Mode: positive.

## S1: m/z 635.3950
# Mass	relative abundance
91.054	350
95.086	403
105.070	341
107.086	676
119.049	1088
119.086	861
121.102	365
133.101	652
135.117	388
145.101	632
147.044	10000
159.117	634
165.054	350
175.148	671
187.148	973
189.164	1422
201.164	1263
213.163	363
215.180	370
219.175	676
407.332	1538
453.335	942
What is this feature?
Tentatively 3-O-Coumaroylarjunolic acid, CC1(C)CCC2(C(=O)O)CCC3(C)C(=CCC4C5(C)CC(O)C(OC(=O)C=Cc6ccc(O)cc6)C(C)(CO)C5CCC43C)C2C1 or a related isomer (C39H54O7, [M+H]+). Estimated probability 0.51. Retention 303 s.
Fragment ions: 95.086: C7H11+; 107.086: C8H11+; 119.049: C8H7O+; 119.086: C9H11+; 133.101: C10H13+; 145.101: C11H13+; 147.044: C9H7O2+; 159.117: C12H15+; 175.148: C13H19+; 187.148: C14H19+; 189.164: C14H21+; 201.164: C15H21+; 219.175: C15H23O+; 407.332: C29H43O+; 453.335: C30H45O3+
Possible structures for C39H54O7 [M+H]+ (probability): 3-O-trans-p-coumaroyltormentic acid, CC1CCC2(C(=O)O)CCC3(C)C(=CCC4C5(C)CC(O)C(OC(=O)C=Cc6ccc(O)cc6)C(C)(C)C5CCC43C)C2C1(C)O: 0.17; 3-O-Coumaroylarjunolic acid, CC1(C)CCC2(C(=O)O)CCC3(C)C(=CCC4C5(C)CC(O)C(OC(=O)C=Cc6ccc(O)cc6)C(C)(CO)C5CCC43C)C2C1: 0.04; CC1(C)CCC2(C(=O)O)CCC3(C)C(=CCC4C5(C)CC(O)C(O)C(C)(COC(=O)C=Cc6ccc(O)cc6)C5CCC43C)C2C1: 0.04; 3-O-Coumaroylasiatic acid, CC1CCC2(C(=O)O)CCC3(C)C(=CCC4C5(C)CC(O)C(OC(=O)C=Cc6ccc(O)cc6)C(C)(CO)C5CCC43C)C2C1C: 0.03; other: 0.72

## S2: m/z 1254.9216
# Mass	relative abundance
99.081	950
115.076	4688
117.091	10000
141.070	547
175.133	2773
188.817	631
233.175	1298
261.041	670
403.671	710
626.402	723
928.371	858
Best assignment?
[M+NH4]+ of C63H128O22, probably CC(O)COC(C)COC(C)COC(C)COC(C)COC(C)COC(C)COC(C)COC(C)COC(C)COC(C)COC(C)COC(C)COC(C)COC(C)COC(C)COC(C)COC(C)COC(C)COC(C)COC(C)CO. Estimated probability 0.74. Retention 348 s.
Fragment ions: 99.081: C6H11O+; 115.076: C6H11O2+; 117.091: C6H13O2+; 141.070: C11H9+; 175.133: C9H19O3+; 233.175: C12H25O4+
Possible structures for C63H128O22 [M+NH4]+ (probability): CC(O)COC(C)COC(C)COC(C)COC(C)COC(C)COC(C)COC(C)COC(C)COC(C)COC(C)COC(C)COC(C)COC(C)COC(C)COC(C)COC(C)COC(C)COC(C)COC(C)COC(C)CO: 0.74; other: 0.26

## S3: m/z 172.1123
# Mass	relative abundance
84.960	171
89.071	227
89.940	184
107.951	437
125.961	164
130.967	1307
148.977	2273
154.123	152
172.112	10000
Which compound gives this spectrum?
Reads as inorganic or metal-containing ion. Estimated probability 0.80. Retention 111 s.

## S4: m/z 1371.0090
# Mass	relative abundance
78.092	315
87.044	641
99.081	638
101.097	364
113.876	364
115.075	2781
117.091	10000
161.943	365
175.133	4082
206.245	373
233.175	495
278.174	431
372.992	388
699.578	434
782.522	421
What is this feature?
[M+NH4]+ of C69H140O24; best candidate, uncertain: CC(O)COC(C)COC(C)COC(C)COC(C)COC(C)COC(C)COC(C)COC(C)COC(C)COC(C)COC(C)COC(C)COC(C)COC(C)COC(C)COC(C)COC(C)COC(C)COC(C)COC(C)COC(C)COC(C)CO. Estimated probability 0.70. Retention 358 s.
Fragment ions: 87.044: C4H7O2+; 99.081: C6H11O+; 115.075: C6H11O2+; 117.091: C6H13O2+; 175.133: C9H19O3+; 233.175: C12H25O4+; 278.174: C16H24NO3+
Possible structures for C69H140O24 [M+NH4]+ (probability): CC(O)COC(C)COC(C)COC(C)COC(C)COC(C)COC(C)COC(C)COC(C)COC(C)COC(C)COC(C)COC(C)COC(C)COC(C)COC(C)COC(C)COC(C)COC(C)COC(C)COC(C)COC(C)COC(C)CO: 0.70; other: 0.30

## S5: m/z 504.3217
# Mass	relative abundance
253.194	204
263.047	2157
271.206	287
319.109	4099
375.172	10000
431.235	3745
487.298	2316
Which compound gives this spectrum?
[M+NH4]+ of C29H43O4P; best candidate, uncertain: CC(C)(C)c1cc2c(c(C(C)(C)C)c1)OP(=O)(O)Oc1c(cc(C(C)(C)C)cc1C(C)(C)C)C2. Estimated probability 0.63. Retention 340 s.
Fragment ions: 263.047: C13H12O4P+; 319.109: C17H20O4P+; 375.172: C21H28O4P+; 431.235: C25H36O4P+ (loss of C4H11N); 487.298: C29H44O4P+ (loss of NH3)
Possible structures for C29H43O4P [M+NH4]+ (probability): CC(C)(C)c1cc2c(c(C(C)(C)C)c1)OP(=O)(O)Oc1c(cc(C(C)(C)C)cc1C(C)(C)C)C2: 0.63; other: 0.37

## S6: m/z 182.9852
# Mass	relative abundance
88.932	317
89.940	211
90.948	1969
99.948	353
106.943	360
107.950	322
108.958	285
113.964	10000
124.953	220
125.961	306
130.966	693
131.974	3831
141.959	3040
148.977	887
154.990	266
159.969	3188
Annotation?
Reads as inorganic or metal-containing ion. Estimated probability 0.80. Retention 260 s.

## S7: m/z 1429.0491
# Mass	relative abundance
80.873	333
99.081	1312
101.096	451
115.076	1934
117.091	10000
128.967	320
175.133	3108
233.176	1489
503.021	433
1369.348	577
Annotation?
[M+NH4]+ of C72H146O25; best candidate, uncertain: CC(O)COC(C)COC(C)COC(C)COC(C)COC(C)COC(C)COC(C)COC(C)COC(C)COC(C)COC(C)COC(C)COC(C)COC(C)COC(C)COC(C)COC(C)COC(C)COC(C)COC(C)COC(C)COC(C)COC(C)CO. This scan alone may not settle the call. Estimated probability 0.59. Retention 364 s.
Fragment ions: 99.081: C6H11O+; 101.096: C6H13O+; 115.076: C6H11O2+; 117.091: C6H13O2+; 175.133: C9H19O3+; 233.176: C12H25O4+
Possible structures for C72H146O25 [M+NH4]+ (probability): CC(O)COC(C)COC(C)COC(C)COC(C)COC(C)COC(C)COC(C)COC(C)COC(C)COC(C)COC(C)COC(C)COC(C)COC(C)COC(C)COC(C)COC(C)COC(C)COC(C)COC(C)COC(C)COC(C)COC(C)CO: 0.59; other: 0.41

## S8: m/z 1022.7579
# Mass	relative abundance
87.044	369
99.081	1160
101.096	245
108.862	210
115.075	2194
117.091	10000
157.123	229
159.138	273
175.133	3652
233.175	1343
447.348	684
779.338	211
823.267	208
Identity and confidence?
[M+NH4]+ of C51H104O18; best candidate, uncertain: CC(O)COC(C)COC(C)COC(C)COC(C)COC(C)COC(C)COC(C)COC(C)COC(C)COC(C)COC(C)COC(C)COC(C)COC(C)COC(C)COC(C)CO. Estimated probability 0.60. Retention 328 s.
Fragment ions: 99.081: C6H11O+; 115.075: C6H11O2+; 117.091: C6H13O2+; 175.133: C9H19O3+; 233.175: C12H25O4+; 447.348: C28H47O4+
Possible structures for C51H104O18 [M+NH4]+ (probability): CC(O)COC(C)COC(C)COC(C)COC(C)COC(C)COC(C)COC(C)COC(C)COC(C)COC(C)COC(C)COC(C)COC(C)COC(C)COC(C)COC(C)CO: 0.60; other: 0.40

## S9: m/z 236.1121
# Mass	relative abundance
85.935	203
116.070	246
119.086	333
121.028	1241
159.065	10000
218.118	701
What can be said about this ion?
[M+NH4]+ of C9H14O6, probably triacetin, CC(=O)OCC(COC(C)=O)OC(C)=O. This scan alone may not settle the call. Estimated probability 0.73. Retention 122 s.
Fragment ions: 121.028: C7H5O2+; 159.065: C7H11O4+ (loss of C2H7NO2)
Possible structures for C9H14O6 [M+NH4]+ (probability): triacetin, CC(=O)OCC(COC(C)=O)OC(C)=O: 0.73; other: 0.27

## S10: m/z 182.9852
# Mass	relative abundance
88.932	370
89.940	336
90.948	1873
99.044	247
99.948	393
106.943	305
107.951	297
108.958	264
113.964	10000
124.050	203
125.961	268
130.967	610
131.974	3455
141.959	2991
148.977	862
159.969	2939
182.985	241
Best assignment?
Reads as inorganic or metal-containing ion. Estimated probability 0.80. Retention 267 s.

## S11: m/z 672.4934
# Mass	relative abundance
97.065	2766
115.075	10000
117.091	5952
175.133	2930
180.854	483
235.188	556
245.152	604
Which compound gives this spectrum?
Likely formula C33H66O12 ([M+NH4]+, ion C33H70NO12+). Estimated probability 0.84. Retention 291 s.
Fragment ions: 97.065: C6H9O+; 115.075: C6H11O2+; 117.091: C6H13O2+; 175.133: C9H19O3+
Possible structures for C33H66O12 [M+NH4]+ (probability): CC(O)COC(C)COC(C)COC(C)COC(C)COC(C)COC(C)COC(C)COC(C)COC(C)COCC1CO1 (in silico): 0.13; other: 0.87

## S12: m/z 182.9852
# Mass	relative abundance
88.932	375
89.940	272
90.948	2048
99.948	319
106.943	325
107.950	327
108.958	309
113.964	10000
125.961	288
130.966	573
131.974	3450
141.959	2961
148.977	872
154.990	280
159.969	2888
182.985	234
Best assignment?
Reads as inorganic or metal-containing ion. Estimated probability 0.80. Retention 303 s.

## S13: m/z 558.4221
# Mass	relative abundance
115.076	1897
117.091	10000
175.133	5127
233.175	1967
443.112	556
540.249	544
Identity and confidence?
[M+NH4]+ of C27H56O10; best candidate, uncertain: PPG (9), CC(O)COC(C)COC(C)COC(C)COC(C)COC(C)COC(C)COC(C)COC(C)CO. Estimated probability 0.66. Retention 250 s.
Fragment ions: 115.076: C6H11O2+; 117.091: C6H13O2+; 175.133: C9H19O3+; 233.175: C12H25O4+
Possible structures for C27H56O10 [M+NH4]+ (probability): PPG (9), CC(O)COC(C)COC(C)COC(C)COC(C)COC(C)COC(C)COC(C)COC(C)CO: 0.66; other: 0.34

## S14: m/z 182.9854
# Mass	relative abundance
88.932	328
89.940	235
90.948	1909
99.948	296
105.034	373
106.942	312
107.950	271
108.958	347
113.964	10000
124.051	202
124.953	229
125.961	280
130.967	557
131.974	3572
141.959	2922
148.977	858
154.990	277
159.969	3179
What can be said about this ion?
Reads as inorganic or metal-containing ion. Estimated probability 0.80. Retention 284 s.

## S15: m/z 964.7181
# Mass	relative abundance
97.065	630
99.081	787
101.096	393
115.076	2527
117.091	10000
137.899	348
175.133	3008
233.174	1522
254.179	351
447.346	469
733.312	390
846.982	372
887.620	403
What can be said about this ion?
[M+NH4]+ of C48H98O17, probably CC(O)COC(C)COC(C)COC(C)COC(C)COC(C)COC(C)COC(C)COC(C)COC(C)COC(C)COC(C)COC(C)COC(C)COC(C)COC(C)CO. Class: Organooxygen compounds. Estimated probability 0.75. Retention 323 s.
Fragment ions: 97.065: C6H9O+; 99.081: C6H11O+; 115.076: C6H11O2+; 117.091: C6H13O2+; 175.133: C9H19O3+; 233.174: C12H25O4+; 447.346: C28H47O4+
Possible structures for C48H98O17 [M+NH4]+ (probability): CC(O)COC(C)COC(C)COC(C)COC(C)COC(C)COC(C)COC(C)COC(C)COC(C)COC(C)COC(C)COC(C)COC(C)COC(C)COC(C)CO: 0.75; other: 0.25

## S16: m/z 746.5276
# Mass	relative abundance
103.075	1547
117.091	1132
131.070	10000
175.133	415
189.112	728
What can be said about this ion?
Likely formula C36H72O14 ([M+NH4]+, ion C36H76NO14+). Estimated probability 0.74. Retention 296 s.
Fragment ions: 103.075: C5H11O2+; 117.091: C6H13O2+; 131.070: C6H11O3+; 175.133: C9H19O3+; 189.112: C9H17O4+
Possible structures for C36H72O14 [M+NH4]+ (probability): CC(O)COC(C)COC(C)COC(C)COC(C)COC(C)COC(C)COC(C)COC(C)COC(C)COC(C)COC(C)C(=O)O (in silico): 0.10; CC(O)COC(C)COC(C)COC(C)COC(C)COC(C)COC(C)COC(C)COC(C)COC(C)COC(C)COCCC(=O)O: 0.05; other: 0.85

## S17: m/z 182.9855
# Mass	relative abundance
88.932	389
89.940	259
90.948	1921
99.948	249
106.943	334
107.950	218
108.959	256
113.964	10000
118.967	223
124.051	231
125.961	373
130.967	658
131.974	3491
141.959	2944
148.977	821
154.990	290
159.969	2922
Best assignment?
Reads as inorganic or metal-containing ion. Estimated probability 0.80. Retention 311 s.

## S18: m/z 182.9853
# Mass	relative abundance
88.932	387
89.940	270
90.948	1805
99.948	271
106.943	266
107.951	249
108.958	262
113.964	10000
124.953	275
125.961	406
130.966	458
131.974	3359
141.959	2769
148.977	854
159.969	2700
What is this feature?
Reads as inorganic or metal-containing ion. Estimated probability 0.80. Retention 273 s.

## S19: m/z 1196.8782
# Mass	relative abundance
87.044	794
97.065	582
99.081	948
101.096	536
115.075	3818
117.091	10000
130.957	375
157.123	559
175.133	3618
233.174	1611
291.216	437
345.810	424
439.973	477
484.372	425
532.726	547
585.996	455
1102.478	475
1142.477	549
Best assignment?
Likely formula C60H122O21 ([M+NH4]+, ion C60H126NO21+). Estimated probability 0.79. Retention 343 s.
Fragment ions: 87.044: C4H7O2+; 97.065: C6H9O+; 99.081: C6H11O+; 101.096: C6H13O+; 115.075: C6H11O2+; 117.091: C6H13O2+; 157.123: C9H17O2+; 175.133: C9H19O3+; 233.174: C12H25O4+; 291.216: C15H31O5+
Possible structures for C60H122O21 [M+NH4]+ (probability): CC(O)COC(C)COC(C)COC(C)COC(C)COC(C)COC(C)COC(C)COC(C)COC(C)COC(C)COC(C)COC(C)COC(C)COC(C)COC(C)COC(C)COC(C)COC(C)COC(C)CO: 0.48; other: 0.52

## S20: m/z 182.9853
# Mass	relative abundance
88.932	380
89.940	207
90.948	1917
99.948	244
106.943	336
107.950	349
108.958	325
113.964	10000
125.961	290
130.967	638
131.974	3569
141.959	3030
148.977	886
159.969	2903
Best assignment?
Reads as inorganic or metal-containing ion. Estimated probability 0.80. Retention 291 s.

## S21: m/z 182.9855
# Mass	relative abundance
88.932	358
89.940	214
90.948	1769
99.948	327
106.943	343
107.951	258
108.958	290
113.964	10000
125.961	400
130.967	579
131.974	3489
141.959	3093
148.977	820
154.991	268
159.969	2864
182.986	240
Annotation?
Reads as inorganic or metal-containing ion. Estimated probability 0.80. Retention 296 s.

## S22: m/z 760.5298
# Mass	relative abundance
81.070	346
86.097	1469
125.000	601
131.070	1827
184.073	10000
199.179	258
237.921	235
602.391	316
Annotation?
Tentative composition C42H76NNaO7P+. This scan alone may not settle the call. Estimated probability 0.65. Retention 303 s.
Fragment ions: 86.097: C5H12N+; 131.070: C6H11O3+

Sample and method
The study covers: Pseudomonas, Bacillus, Melon
MS platform: Q Exactive
Study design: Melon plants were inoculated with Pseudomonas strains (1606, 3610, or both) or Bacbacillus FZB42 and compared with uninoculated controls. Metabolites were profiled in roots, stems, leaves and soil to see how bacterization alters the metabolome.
Sample: material: soil; treatment: Pseudomonas 3610
Dataset: bacterized plants
